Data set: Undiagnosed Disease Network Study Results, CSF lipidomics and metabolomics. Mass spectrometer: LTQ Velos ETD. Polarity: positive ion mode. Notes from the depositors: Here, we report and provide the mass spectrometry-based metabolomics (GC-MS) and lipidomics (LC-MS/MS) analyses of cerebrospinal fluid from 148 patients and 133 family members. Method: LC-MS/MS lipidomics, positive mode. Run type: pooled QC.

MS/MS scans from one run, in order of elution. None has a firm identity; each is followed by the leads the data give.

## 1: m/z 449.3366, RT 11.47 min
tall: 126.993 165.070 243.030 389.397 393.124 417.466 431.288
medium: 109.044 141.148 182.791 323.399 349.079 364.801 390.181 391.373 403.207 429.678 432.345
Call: Best ion formula, uncertain: C26H45N2O4+. A better scan would help confirm this.

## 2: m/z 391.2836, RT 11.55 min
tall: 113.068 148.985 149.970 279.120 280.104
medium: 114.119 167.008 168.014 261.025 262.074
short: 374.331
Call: Best ion formula, uncertain: C24H39O4+. A better scan would help confirm this. Some main peaks are unassigned, so the spectrum may be mixed.

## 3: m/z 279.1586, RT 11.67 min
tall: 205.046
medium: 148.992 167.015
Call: Composition C16H23O4+; not identified further. A better scan would help confirm this. Some main peaks are unassigned, so the spectrum may be mixed.

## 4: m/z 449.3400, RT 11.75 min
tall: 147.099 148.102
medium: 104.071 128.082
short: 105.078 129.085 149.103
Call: Best ion formula, uncertain: C26H45N2O4+. A better scan would help confirm this. Some main peaks are unassigned, so the spectrum may be mixed.

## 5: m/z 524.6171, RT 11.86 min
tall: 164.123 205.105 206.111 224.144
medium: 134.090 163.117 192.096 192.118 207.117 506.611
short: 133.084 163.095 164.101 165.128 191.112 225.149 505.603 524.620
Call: Likely inorganic or metal-containing ion. A better scan would help confirm this. Estimated probability 0.76.

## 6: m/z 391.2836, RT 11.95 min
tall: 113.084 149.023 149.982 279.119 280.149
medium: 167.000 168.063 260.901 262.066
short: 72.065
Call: C24H39O4+; most likely C24H38O4 as [M+H]+. No structure assigned. Some main peaks are unassigned, so the spectrum may be mixed.

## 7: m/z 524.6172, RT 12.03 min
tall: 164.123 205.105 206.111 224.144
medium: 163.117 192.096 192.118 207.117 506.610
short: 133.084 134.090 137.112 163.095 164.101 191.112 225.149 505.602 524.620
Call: Likely inorganic or metal-containing ion. A better scan would help confirm this. Estimated probability 0.78.

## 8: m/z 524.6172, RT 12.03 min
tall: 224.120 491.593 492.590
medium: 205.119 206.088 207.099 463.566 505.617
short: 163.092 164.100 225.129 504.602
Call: Likely inorganic or metal-containing ion. Estimated probability 0.80.

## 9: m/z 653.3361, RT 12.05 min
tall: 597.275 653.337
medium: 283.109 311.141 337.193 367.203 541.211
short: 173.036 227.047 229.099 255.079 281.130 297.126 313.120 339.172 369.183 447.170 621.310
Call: Neutral losses: C4H8 to 597.275. Formula candidates: C43H45N2O4+ (score 0.10, explains 97%). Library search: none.

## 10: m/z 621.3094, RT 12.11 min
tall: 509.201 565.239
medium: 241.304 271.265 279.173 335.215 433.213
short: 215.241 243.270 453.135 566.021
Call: Composition C33H51O7P2+; not identified further. A better scan would help confirm this. Some main peaks are unassigned, so the spectrum may be mixed.

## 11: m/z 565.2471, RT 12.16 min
tall: 215.143 [C15H19O+] 223.052 [C11H12O3P+] 271.206 [C19H27O+] 279.114 453.123 [C21H27O7P2+ loss of C8H16] 509.185 [C25H35O7P2+ loss of C4H8] 565.248 [C29H43O7P2+ precursor]
medium: 159.080 [C11H11O+] 193.041 213.164 [C16H21+] 241.062 [C11H14O4P+] 243.174 [C17H23O+] 297.125 [C15H22O4P+] 335.177 377.091 [C15H23O7P2+ loss of C14H20] 397.060 [C17H19O7P2+ loss of C12H24]
short: 175.015 231.078
Call: Best ion formula, uncertain: C29H43O7P2+. Estimated probability 0.58.

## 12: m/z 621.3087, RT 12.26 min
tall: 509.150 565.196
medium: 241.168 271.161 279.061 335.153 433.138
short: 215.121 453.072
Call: Composition C33H51O7P2+; not identified further. A better scan would help confirm this. Some main peaks are unassigned, so the spectrum may be mixed.

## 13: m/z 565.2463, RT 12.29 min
tall: 223.052 271.205 [C19H27O+] 279.114 453.123 [C21H27O7P2+ loss of C8H16] 509.185 [C25H35O7P2+ loss of C4H8]
medium: 159.080 [C11H11O+] 193.041 213.164 [C16H21+] 215.143 [C15H19O+] 241.062 [C11H14O4P+] 297.125 [C15H22O4P+] 335.177 377.090 [C15H23O7P2+ loss of C14H20] 397.060 [C17H19O7P2+ loss of C12H24] 565.248 [C29H43O7P2+ precursor]
short: 175.015 205.042 243.174 [C17H23O+]
Call: Best ion formula, uncertain: C29H43O7P2+. Estimated probability 0.58.

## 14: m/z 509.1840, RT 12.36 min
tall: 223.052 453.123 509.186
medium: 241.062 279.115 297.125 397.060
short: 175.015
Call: Likely metal adduct ion. Estimated probability 0.66.

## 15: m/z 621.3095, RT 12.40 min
tall: 509.206 565.246 [C29H43O7P2+ loss of C4H8]
medium: 241.200 271.212 279.086 335.182 [C26H23+] 433.171 [C23H31O4P2+ loss of C10H20O3]
short: 215.138 243.150 453.212
Call: C33H51O7P2+; most likely C33H50O7P2 as [M+H]+. No structure assigned. Likely class: Benzene and substituted derivatives. A better scan would help confirm this. Estimated probability 0.89.
Structure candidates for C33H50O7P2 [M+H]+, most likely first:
- CC(C)(C)c1ccc(OP2OCC3(CO2)COP(=O)(Oc2ccc(C(C)(C)C)cc2C(C)(C)C)OC3)c(C(C)(C)C)c1: 0.29
- CC(C)(C)c1ccc(OP2(=O)OCC3(CO2)COP(=O)(c2ccc(C(C)(C)C)cc2C(C)(C)C)OC3)c(C(C)(C)C)c1 (in silico): 0.03
- not listed: 0.68

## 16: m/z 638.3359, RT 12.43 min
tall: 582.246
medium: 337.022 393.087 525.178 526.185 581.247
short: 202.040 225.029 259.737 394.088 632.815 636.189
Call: Best ion formula, uncertain: C33H54NO7P2+. This ion alone may not settle the call. Some main peaks are unassigned, so the spectrum may be mixed.

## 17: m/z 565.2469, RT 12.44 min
tall: 215.143 [C15H19O+] 223.052 [C11H12O3P+] 271.206 [C19H27O+] 279.114 453.123 [C21H27O7P2+ loss of C8H16] 509.186 [C25H35O7P2+ loss of C4H8] 565.248 [C29H43O7P2+ precursor]
medium: 159.080 [C11H11O+] 193.041 213.164 [C16H21+] 241.062 [C11H14O4P+] 243.175 [C17H23O+] 297.125 [C15H22O4P+] 335.177 377.092 [C15H23O7P2+ loss of C14H20] 397.060 [C17H19O7P2+ loss of C12H24]
short: 175.016 [C6H8O4P+] 205.040
Call: Best ion formula, uncertain: C29H43O7P2+. Estimated probability 0.58.

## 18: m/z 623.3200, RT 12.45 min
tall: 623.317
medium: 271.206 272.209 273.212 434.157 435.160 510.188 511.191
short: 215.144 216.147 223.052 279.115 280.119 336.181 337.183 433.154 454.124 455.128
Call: Best ion formula, uncertain: C33H51O7P2+. The selected precursor is its M+2 isotope peak.

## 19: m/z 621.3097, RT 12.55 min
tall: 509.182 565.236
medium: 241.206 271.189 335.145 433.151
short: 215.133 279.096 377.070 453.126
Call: Composition C33H51O7P2+; not identified further. A better scan would help confirm this.

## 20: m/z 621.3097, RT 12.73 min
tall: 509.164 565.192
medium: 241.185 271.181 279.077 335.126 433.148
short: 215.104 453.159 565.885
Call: Composition C33H51O7P2+; not identified further. A better scan would help confirm this. Some main peaks are unassigned, so the spectrum may be mixed.

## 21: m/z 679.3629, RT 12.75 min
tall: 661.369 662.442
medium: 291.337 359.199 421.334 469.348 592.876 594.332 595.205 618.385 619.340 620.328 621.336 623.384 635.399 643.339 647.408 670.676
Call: Neutral losses: 2 H2O to 643.339, C2H4O2 to 619.340. No formula scored well. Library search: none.

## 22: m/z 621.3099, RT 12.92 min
tall: 621.311 [C33H51O7P2+ precursor]
medium: 117.010 377.092 [C15H23O7P2+] 509.186 [C25H35O7P2+ loss of C8H16] 535.238 [C28H41O6P2+ loss of C5H10O] 565.248 [C29H43O7P2+ loss of C4H8]
short: 147.021 [C5H8O3P+] 147.117 [C11H15+] 271.206 [C19H27O+] 279.115 307.110 321.029 363.173 433.155 [C19H31O7P2+ loss of C14H20] 453.124 [C21H27O7P2+ loss of C12H24] 479.175 [C24H33O6P2+ loss of C9H18O] 566.252 591.301 [C32H49O6P2+ loss of CH2O]
Call: C33H51O7P2+; most likely C33H50O7P2 as [M+H]+. No structure assigned. A better scan would help confirm this. Estimated probability 0.77.
Structure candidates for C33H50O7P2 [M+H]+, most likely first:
- CC(C)(C)c1ccc(OP2OCC3(CO2)COP(=O)(Oc2ccc(C(C)(C)C)cc2C(C)(C)C)OC3)c(C(C)(C)C)c1: 0.26
- CC(C)(C)c1ccc(OP2(=O)OCC3(CO2)COP(=O)(c2ccc(C(C)(C)C)cc2C(C)(C)C)OC3)c(C(C)(C)C)c1 (in silico): 0.03
- not listed: 0.71

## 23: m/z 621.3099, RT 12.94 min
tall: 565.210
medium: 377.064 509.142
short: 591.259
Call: Best ion formula, uncertain: C33H51O7P2+. A better scan would help confirm this. Some main peaks are unassigned, so the spectrum may be mixed.

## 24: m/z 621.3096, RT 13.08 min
tall: 621.310 [C33H51O7P2+ precursor]
medium: 117.010 377.091 [C15H23O7P2+] 509.186 [C25H35O7P2+ loss of C8H16] 535.238 [C28H41O6P2+ loss of C5H10O] 565.248 [C29H43O7P2+ loss of C4H8]
short: 147.021 [C5H8O3P+] 147.117 [C11H15+] 279.114 307.110 321.029 [C11H15O7P2+] 359.141 363.172 397.061 [C17H19O7P2+] 433.154 [C19H31O7P2+ loss of C14H20] 453.123 [C21H27O7P2+ loss of C12H24] 479.175 [C24H33O6P2+ loss of C9H18O] 591.300 [C32H49O6P2+ loss of CH2O]
Call: C33H51O7P2+; most likely C33H50O7P2 as [M+H]+. No structure assigned. A better scan would help confirm this. Estimated probability 0.88.
Structure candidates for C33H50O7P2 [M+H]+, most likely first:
- CC(C)(C)c1ccc(OP2OCC3(CO2)COP(=O)(Oc2ccc(C(C)(C)C)cc2C(C)(C)C)OC3)c(C(C)(C)C)c1: 0.29
- CC(C)(C)c1ccc(OP2(=O)OCC3(CO2)COP(=O)(c2ccc(C(C)(C)C)cc2C(C)(C)C)OC3)c(C(C)(C)C)c1 (in silico): 0.03
- not listed: 0.68

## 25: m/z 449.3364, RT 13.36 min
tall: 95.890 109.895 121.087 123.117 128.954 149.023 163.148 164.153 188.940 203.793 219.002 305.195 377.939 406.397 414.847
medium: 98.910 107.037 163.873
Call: Best ion formula, uncertain: C26H45N2O4+. A better scan would help confirm this.
